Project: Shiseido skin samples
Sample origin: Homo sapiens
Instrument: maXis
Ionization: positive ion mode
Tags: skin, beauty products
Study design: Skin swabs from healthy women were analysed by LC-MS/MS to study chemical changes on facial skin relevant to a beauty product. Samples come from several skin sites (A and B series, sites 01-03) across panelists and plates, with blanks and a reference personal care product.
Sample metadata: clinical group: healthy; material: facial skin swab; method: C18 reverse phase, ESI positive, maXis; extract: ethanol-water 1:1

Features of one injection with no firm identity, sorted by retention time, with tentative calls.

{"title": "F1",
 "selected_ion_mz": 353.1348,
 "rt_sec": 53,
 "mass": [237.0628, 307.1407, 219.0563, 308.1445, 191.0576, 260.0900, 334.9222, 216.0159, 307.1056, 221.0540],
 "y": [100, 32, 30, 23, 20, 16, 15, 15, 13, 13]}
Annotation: Candidate ion formulas, none certain: C16H21N2O7+, score 0.11.

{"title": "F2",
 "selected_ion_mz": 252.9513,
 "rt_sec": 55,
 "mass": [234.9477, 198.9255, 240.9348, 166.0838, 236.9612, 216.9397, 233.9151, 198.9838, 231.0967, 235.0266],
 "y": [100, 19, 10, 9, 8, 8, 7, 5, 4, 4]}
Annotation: Likely inorganic or metal-containing ion. A better scan would help confirm this.

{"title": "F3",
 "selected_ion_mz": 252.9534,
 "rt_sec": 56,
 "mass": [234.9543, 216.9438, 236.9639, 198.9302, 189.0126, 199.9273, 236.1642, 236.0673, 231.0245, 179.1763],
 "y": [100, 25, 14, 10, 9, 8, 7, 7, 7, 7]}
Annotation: Likely inorganic or metal-containing ion.

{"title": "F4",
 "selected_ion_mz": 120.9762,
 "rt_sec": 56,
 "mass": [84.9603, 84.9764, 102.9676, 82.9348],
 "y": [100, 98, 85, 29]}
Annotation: Likely inorganic or metal-containing ion. A better scan would help confirm this.

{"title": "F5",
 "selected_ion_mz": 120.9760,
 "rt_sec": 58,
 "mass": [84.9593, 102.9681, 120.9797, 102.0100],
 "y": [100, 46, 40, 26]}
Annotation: Likely inorganic or metal-containing ion. A better scan would help confirm this.

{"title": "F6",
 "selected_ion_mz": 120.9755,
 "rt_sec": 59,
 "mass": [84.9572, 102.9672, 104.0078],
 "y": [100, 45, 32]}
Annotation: Likely inorganic or metal-containing ion. A better scan would help confirm this.

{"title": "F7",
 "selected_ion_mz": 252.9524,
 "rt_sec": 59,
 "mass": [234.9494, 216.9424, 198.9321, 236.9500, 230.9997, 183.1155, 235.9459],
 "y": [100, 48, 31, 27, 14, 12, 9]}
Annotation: Likely inorganic or metal-containing ion.

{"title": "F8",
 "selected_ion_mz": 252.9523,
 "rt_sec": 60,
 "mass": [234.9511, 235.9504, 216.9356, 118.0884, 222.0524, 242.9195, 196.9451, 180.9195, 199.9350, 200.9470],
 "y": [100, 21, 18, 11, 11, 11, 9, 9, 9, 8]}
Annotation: Likely inorganic or metal-containing ion.

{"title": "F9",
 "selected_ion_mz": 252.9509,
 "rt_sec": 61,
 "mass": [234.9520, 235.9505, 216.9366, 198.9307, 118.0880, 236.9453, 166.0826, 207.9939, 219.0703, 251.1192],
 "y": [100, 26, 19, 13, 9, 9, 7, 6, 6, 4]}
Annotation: Likely inorganic or metal-containing ion.

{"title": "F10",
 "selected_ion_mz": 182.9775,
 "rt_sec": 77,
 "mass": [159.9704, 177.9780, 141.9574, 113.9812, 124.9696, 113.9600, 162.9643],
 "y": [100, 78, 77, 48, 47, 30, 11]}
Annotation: Likely inorganic or metal-containing ion.

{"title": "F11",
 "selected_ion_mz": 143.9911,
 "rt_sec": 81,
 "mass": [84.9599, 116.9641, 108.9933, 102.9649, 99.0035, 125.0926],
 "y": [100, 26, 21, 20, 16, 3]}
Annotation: Likely inorganic or metal-containing ion. A better scan would help confirm this.

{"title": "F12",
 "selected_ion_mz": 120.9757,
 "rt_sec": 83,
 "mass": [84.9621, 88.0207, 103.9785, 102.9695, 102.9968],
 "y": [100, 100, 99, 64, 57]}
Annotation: Likely inorganic or metal-containing ion. A better scan would help confirm this.

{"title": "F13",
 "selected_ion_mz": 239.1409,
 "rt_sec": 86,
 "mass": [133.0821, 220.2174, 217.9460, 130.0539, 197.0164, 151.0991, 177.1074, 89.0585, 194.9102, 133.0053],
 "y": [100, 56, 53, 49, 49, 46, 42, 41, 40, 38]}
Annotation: Composition C12H19N2O3+; not identified further. A better scan would help confirm this. Some main peaks are unassigned, so the spectrum may be mixed.

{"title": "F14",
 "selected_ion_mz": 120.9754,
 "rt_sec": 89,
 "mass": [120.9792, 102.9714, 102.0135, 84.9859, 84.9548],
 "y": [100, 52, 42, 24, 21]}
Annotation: Likely inorganic or metal-containing ion. A better scan would help confirm this.

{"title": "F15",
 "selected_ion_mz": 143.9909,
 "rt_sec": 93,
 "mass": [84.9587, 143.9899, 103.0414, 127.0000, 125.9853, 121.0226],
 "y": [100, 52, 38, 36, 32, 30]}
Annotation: Likely inorganic or metal-containing ion. A better scan would help confirm this.
